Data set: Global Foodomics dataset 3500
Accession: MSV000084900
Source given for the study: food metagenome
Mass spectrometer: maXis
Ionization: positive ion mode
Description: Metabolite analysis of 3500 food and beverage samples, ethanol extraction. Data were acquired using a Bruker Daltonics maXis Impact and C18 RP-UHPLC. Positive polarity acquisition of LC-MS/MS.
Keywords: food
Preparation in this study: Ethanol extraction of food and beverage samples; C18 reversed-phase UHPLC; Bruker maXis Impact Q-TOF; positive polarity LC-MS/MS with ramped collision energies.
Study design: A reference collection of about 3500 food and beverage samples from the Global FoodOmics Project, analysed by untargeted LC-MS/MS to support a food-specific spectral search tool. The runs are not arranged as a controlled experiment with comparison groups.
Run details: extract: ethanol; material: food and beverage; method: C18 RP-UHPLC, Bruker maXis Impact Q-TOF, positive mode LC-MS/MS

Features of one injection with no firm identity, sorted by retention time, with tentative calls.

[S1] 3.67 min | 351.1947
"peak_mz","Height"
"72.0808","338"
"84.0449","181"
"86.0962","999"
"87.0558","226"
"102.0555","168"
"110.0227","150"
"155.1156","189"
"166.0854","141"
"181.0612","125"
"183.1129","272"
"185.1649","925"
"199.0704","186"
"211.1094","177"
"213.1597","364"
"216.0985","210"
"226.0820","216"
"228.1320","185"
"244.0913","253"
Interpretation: Small ions: 86.0962 C5H12N+, 72.0808 C4H10N+. Often a marker: 86.0962 (leucine or isoleucine immonium); isomers are possible.

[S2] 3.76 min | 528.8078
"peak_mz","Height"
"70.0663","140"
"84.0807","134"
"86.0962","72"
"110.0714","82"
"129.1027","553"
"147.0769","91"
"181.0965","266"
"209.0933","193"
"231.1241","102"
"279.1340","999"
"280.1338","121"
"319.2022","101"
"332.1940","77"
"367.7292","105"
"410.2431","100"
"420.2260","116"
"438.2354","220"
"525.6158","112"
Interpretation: Small ions: 110.0714 C5H8N3+, 86.0962 C5H12N+, 84.0807 C5H10N+.

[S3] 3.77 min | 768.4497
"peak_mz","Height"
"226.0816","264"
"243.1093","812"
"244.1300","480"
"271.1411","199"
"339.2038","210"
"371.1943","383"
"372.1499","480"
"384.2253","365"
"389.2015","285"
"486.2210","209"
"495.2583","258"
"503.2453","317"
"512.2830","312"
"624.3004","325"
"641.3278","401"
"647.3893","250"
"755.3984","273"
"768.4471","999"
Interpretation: Unknown.

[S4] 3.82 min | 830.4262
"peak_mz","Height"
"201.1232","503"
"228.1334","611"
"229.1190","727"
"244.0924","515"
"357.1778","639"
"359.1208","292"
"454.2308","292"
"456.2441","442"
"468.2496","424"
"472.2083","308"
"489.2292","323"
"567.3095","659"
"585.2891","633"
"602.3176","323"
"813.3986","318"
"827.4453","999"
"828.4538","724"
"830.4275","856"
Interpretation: Mass differences fit NH3 to 813.3986.

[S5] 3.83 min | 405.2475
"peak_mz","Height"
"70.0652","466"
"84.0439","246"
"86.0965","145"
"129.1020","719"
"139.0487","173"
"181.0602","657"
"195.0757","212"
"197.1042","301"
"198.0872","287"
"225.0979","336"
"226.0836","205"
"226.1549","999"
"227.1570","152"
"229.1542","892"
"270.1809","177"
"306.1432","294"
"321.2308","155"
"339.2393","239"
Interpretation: Small ions: 129.1020 C6H13N2O+, 86.0965 C5H12N+, 84.0439 C4H6NO+, 70.0652 C4H8N+. Often a marker: 84.0439 (glutamate or glutamine fragment), 70.0652 (proline immonium); isomers are possible.

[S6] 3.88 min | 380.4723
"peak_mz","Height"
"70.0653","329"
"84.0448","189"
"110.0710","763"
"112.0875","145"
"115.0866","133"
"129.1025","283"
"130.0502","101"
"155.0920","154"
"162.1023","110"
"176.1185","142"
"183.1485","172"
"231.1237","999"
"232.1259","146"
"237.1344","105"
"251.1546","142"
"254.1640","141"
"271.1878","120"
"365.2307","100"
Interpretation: Small ions: 162.1023 C9H12N3+, 155.0920 C6H11N4O+, 130.0502 C5H8NO3+, 129.1025 C6H13N2O+, 115.0866 C5H11N2O+, 110.0710 C5H8N3+, 84.0448 C4H6NO+, 70.0653 C4H8N+. Often a marker: 110.0710 (histidine immonium), 84.0448 (glutamate or glutamine fragment), 70.0653 (proline immonium); isomers are possible.

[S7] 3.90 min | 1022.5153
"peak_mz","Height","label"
"576.2673","138",""
"675.3302","146",""
"676.3311","65",""
"698.4144","105",""
"776.4195","379","C38H64O16+•"
"777.4166","140",""
"778.4227","63",""
"806.4310","999","C39H66O17+•"
"807.4297","432",""
"808.4318","116",""
"824.4381","55",""
"825.4305","53","C35H69O21+"
"986.4963","340","C48H76NO20+ loss of 2 H2O"
"987.4977","199","C48H77NO20+•"
"988.5072","54",""
"1004.5057","177","C48H78NO21+ loss of H2O"
"1005.5079","53",""
"1022.5132","443","precursor"
Interpretation: Ion formula probably C48H80NO22+. Another ion of the same compound would help confirm this. (p = 0.86)

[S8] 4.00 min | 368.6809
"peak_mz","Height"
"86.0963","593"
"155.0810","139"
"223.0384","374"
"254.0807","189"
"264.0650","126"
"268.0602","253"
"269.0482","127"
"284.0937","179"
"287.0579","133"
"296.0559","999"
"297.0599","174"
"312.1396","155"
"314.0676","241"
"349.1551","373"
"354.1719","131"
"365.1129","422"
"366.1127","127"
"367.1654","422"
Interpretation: Small ions: 155.0810 C7H11N2O2+, 86.0963 C5H12N+. Often a marker: 86.0963 (leucine or isoleucine immonium); isomers are possible.
